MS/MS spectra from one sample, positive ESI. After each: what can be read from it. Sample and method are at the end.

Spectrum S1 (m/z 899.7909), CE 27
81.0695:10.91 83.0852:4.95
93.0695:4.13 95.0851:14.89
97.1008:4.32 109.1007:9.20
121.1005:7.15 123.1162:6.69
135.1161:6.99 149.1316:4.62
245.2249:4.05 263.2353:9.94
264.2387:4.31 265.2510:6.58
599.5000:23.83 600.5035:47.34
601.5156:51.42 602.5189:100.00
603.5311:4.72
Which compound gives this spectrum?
Best ion formula, uncertain: C57H104NO6+. Observed at 15.0 min.

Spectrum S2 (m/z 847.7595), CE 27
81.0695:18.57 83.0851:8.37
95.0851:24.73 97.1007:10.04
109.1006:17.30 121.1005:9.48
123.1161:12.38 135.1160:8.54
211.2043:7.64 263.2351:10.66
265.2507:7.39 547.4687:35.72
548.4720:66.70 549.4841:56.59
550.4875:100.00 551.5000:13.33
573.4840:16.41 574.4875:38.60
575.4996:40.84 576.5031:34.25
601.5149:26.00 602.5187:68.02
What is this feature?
Best ion formula, uncertain: C53H100NO6+. Observed at 15.0 min.

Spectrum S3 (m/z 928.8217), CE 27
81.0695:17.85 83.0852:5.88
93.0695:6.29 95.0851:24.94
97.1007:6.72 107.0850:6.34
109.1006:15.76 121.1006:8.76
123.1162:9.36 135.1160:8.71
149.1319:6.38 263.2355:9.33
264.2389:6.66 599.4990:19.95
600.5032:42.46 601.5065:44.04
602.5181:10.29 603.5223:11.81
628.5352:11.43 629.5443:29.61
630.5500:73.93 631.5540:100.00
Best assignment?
Composition C59H108NO6+; not identified further. What was isolated is the M+2 isotope of that ion. Observed at 15.0 min.

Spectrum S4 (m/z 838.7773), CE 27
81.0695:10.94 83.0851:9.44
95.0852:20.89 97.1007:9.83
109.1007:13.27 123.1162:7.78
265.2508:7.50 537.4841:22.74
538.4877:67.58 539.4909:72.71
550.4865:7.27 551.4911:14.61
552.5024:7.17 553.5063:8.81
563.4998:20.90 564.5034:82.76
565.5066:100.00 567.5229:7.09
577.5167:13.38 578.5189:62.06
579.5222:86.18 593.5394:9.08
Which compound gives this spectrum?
Best ion formula, uncertain: C52H102NO6+. What was isolated is the M+2 isotope of that ion. Observed at 15.0 min.

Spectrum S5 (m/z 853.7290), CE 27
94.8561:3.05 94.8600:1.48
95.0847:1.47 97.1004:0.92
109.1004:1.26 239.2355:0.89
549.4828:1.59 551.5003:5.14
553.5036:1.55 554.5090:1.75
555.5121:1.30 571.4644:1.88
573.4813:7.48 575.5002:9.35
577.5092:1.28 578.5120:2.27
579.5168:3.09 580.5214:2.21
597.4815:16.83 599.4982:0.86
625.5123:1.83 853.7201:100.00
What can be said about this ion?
Fragments: 625.5123 C39H70NaO4+, 597.4815 C37H66NaO4+, 109.1004 C8H13+, 95.0847 C7H11+. Best ion formula, uncertain: C53H98NaO6+. Observed at 15.0 min.

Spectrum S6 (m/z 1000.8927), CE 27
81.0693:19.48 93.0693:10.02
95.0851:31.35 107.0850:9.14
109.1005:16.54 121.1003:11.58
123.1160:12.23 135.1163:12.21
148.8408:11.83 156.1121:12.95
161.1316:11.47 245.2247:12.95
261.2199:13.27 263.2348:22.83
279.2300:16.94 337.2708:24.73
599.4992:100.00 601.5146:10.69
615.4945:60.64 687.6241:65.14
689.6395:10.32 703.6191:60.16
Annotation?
Fragment formulas: 687.6241 C45H83O4+, 599.4992 C39H67O4+. Best ion formula, uncertain: C63H118NO7+. Observed at 15.0 min.

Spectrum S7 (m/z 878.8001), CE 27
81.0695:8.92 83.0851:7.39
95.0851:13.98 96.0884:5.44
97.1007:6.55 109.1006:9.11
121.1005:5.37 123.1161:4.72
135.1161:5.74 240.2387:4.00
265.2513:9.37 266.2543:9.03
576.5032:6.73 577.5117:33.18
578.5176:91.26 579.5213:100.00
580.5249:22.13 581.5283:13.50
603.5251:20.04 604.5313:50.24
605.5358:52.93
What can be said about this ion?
Composition C55H106NO6+; not identified further. Likely class: Glycerolipids. What was isolated is the M+2 isotope of that ion. Observed at 15.0 min.

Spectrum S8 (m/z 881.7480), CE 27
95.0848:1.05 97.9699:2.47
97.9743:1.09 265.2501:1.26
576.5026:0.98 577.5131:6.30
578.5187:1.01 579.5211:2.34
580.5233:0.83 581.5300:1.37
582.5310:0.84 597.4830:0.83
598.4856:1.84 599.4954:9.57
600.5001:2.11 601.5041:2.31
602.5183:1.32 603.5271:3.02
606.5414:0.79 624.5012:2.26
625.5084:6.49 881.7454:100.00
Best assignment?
Ion C55H102NaO6+, likely [M+Na]+ of C55H102O6; structure open. Likely class: Glycerolipids. This scan alone may not settle the call. Observed at 15.0 min.

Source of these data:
Organism or sample type: Helicoverpa armigera
Mass spectrometer: Thermo Fusion Tribrid Orbitrap
Method: positive mode
Material: whole larvae
Treatment: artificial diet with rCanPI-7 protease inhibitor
Medium: artificial diet
Time: mid response (12-24 h)
Sample: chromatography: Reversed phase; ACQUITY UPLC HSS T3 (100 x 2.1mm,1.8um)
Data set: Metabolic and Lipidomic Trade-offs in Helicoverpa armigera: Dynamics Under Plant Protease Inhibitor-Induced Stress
